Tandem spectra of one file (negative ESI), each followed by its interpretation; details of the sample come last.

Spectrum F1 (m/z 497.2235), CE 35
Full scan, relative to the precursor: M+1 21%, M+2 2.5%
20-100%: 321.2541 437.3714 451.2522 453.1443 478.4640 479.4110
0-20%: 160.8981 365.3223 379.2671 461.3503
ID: Ion formula probably C21H37O13-. This scan alone may not settle the call. Some main peaks are unassigned, so the spectrum may be mixed. It comes off at 2310 s.

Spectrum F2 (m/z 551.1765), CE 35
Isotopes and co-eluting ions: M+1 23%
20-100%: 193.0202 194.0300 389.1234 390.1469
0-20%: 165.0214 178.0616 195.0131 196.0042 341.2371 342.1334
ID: Losses from the precursor: C6H10O5 to 389.1234. It comes off at 2317 s.

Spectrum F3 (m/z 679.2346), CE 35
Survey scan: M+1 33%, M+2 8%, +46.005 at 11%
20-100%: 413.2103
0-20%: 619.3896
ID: Ion formula probably C44H31N4O4-. It comes off at 2322 s.

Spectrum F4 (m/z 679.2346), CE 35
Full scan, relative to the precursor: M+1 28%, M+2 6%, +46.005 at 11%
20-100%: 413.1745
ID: Candidate ion formulas, none certain: C43H35O8- 0.49. It comes off at 2323 s.

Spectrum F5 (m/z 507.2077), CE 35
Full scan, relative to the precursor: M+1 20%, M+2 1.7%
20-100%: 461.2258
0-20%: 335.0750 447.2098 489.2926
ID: Ion formula probably C22H35O13-. This scan alone may not settle the call. Some main peaks are unassigned, so the spectrum may be mixed. It comes off at 2333 s.

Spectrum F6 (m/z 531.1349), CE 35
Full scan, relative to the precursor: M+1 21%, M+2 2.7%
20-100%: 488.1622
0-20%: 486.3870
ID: Candidate ion formulas, none certain: C26H29O8P2- 0.26. It comes off at 2334 s.

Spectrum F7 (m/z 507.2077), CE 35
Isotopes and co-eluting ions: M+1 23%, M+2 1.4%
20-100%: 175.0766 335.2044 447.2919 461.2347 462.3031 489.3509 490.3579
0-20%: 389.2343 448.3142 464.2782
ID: Ion formula probably C22H35O13-. This scan alone may not settle the call. Some main peaks are unassigned, so the spectrum may be mixed. It comes off at 2336 s.

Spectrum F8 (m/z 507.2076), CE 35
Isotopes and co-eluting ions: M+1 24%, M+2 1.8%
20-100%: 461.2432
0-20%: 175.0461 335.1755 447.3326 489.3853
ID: Ion formula probably C22H35O13-. This scan alone may not settle the call. Some main peaks are unassigned, so the spectrum may be mixed. It comes off at 2337 s.

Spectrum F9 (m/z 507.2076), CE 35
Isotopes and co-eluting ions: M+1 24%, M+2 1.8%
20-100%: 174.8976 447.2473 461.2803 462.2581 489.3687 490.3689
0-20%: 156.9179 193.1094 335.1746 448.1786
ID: Ion formula probably C22H35O13-. This scan alone may not settle the call. Some main peaks are unassigned, so the spectrum may be mixed. It comes off at 2338 s.

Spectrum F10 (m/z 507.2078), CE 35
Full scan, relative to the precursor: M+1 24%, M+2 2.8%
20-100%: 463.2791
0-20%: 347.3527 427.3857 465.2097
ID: Ion formula probably C22H35O13-. This scan alone may not settle the call. Some main peaks are unassigned, so the spectrum may be mixed. It comes off at 2343 s.

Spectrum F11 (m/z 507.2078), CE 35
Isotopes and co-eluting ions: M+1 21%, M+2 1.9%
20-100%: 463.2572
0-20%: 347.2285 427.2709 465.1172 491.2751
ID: Ion formula probably C22H35O13-. This scan alone may not settle the call. Some main peaks are unassigned, so the spectrum may be mixed. It comes off at 2345 s.

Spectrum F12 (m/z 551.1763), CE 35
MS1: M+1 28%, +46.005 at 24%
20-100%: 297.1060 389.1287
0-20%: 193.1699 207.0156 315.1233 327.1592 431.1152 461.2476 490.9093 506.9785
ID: Ion formula probably C26H31O13-. It comes off at 2347 s.

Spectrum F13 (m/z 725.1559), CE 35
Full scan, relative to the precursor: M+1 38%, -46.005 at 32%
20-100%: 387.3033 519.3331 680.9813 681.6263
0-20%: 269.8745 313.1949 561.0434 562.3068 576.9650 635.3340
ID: Composition C31H33O20-; not identified further. This scan alone may not settle the call. Some main peaks are unassigned, so the spectrum may be mixed. It comes off at 2349 s.

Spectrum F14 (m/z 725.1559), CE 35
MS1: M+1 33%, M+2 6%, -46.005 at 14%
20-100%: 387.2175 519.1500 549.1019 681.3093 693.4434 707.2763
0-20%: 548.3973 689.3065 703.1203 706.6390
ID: Composition C31H33O20-; not identified further. This scan alone may not settle the call. Some main peaks are unassigned, so the spectrum may be mixed. It comes off at 2352 s.

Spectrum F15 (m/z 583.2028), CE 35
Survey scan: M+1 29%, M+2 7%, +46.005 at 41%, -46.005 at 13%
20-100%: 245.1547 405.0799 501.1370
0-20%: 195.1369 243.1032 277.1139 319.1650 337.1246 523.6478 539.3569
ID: Ion formula probably C27H35O14-. This scan alone may not settle the call. It comes off at 2355 s.

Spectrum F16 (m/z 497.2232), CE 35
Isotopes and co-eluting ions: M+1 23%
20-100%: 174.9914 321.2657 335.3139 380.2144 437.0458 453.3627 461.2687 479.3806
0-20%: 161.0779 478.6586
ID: Ion formula probably C21H37O13-. Some main peaks are unassigned, so the spectrum may be mixed. It comes off at 2357 s.

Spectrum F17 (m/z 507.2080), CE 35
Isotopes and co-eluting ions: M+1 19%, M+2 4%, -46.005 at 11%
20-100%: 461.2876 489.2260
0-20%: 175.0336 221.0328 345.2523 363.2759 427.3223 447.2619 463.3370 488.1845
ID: Ion formula probably C22H35O13-. This scan alone may not settle the call. Some main peaks are unassigned, so the spectrum may be mixed. It comes off at 2358 s.

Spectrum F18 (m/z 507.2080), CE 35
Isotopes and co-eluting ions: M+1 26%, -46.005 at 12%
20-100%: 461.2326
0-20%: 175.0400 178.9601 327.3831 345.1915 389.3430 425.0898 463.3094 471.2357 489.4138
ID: Ion formula probably C22H35O13-. This scan alone may not settle the call. Some main peaks are unassigned, so the spectrum may be mixed. It comes off at 2360 s.

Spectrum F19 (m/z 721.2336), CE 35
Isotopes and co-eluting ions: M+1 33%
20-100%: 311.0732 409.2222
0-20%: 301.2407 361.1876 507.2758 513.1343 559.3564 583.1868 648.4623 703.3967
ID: Ion formula probably C34H41O17-. It comes off at 2361 s.

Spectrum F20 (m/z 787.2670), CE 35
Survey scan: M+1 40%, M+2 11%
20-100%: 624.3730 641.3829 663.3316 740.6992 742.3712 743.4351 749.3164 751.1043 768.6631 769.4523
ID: Ion formula probably C35H47O20-. Some main peaks are unassigned, so the spectrum may be mixed. It comes off at 2362 s.

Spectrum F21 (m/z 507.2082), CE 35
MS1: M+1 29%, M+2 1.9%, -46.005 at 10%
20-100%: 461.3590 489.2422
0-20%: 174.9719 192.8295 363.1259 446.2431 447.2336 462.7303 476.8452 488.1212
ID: Ion formula probably C22H35O13-. This scan alone may not settle the call. Some main peaks are unassigned, so the spectrum may be mixed. It comes off at 2363 s.

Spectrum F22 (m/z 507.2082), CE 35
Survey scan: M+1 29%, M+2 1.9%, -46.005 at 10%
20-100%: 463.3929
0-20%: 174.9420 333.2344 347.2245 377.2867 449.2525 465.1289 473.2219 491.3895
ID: Ion formula probably C22H35O13-. This scan alone may not settle the call. Some main peaks are unassigned, so the spectrum may be mixed. It comes off at 2364 s.

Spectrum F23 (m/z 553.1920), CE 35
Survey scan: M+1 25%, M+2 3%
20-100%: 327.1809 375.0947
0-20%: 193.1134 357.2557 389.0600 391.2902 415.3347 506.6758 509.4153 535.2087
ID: Ion formula probably C26H33O13-. This scan alone may not settle the call. Estimated probability 0.72. It comes off at 2365 s.
Peak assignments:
327.1809 C17H27O6-
375.0947 C15H19O11-

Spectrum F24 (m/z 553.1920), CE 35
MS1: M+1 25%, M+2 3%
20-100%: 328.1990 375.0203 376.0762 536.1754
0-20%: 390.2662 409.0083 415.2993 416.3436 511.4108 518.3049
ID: Ion formula probably C26H33O13-. This scan alone may not settle the call. Some main peaks are unassigned, so the spectrum may be mixed. It comes off at 2366 s.

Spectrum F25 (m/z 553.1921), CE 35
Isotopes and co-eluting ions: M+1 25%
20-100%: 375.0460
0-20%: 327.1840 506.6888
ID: Ion formula probably C26H33O13-. This scan alone may not settle the call. Some main peaks are unassigned, so the spectrum may be mixed. It comes off at 2367 s.

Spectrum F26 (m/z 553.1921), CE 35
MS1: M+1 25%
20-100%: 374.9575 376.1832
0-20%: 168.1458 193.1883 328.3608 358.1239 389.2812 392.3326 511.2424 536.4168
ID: Ion formula probably C26H33O13-. This scan alone may not settle the call. Some main peaks are unassigned, so the spectrum may be mixed. It comes off at 2368 s.

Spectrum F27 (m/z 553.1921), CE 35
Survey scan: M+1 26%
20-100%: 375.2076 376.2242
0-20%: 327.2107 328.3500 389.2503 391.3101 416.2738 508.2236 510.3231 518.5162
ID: Ion formula probably C26H33O13-. This scan alone may not settle the call. It comes off at 2370 s.

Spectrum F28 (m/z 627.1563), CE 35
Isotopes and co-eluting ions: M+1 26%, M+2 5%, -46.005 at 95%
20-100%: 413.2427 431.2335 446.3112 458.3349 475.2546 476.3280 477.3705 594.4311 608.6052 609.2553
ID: Ion formula probably C27H31O17-. Some main peaks are unassigned, so the spectrum may be mixed. It comes off at 2372 s.

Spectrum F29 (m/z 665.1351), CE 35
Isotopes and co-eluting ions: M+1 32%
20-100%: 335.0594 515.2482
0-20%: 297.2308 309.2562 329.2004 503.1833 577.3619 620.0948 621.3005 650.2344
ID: Ion formula probably C29H29O18-. Another ion of the same compound would help confirm this. Some main peaks are unassigned, so the spectrum may be mixed. It comes off at 2373 s.

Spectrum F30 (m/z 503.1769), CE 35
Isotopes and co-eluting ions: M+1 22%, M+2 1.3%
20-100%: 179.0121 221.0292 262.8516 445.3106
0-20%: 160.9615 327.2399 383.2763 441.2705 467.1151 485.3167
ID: Ion formula probably C22H31O13-. This scan alone may not settle the call. Some main peaks are unassigned, so the spectrum may be mixed. It comes off at 2375 s.

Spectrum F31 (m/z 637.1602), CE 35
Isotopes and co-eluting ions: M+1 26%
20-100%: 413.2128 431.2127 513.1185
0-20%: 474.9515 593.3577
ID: Candidate ion formulas, none certain: C29H35O12P2- 0.50. It comes off at 2376 s.

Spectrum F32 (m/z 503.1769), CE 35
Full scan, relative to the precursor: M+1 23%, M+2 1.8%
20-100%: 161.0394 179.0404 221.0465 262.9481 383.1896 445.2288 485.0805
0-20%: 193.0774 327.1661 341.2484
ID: Ion formula probably C22H31O13-. It comes off at 2377 s.

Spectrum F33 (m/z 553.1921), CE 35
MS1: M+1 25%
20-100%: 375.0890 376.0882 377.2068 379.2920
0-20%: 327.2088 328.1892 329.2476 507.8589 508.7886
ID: Ion formula probably C26H33O13-. This scan alone may not settle the call. Some main peaks are unassigned, so the spectrum may be mixed. It comes off at 2378 s.

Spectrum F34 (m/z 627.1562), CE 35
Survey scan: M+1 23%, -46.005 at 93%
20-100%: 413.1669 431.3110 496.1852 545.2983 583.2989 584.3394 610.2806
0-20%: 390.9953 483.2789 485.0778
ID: Ion formula probably C27H31O17-. Some main peaks are unassigned, so the spectrum may be mixed. It comes off at 2380 s.

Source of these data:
Listed for the study as a whole: Petroselinum crispum, blank sample
Instrument: LTQ-FT (Thermo Fisher Scientific)
Sample metadata: treatment: cultivation shelf grown, 34S labeled; cultivar: Paramount; tissue: root
Study: LC-MS analysis of parsley
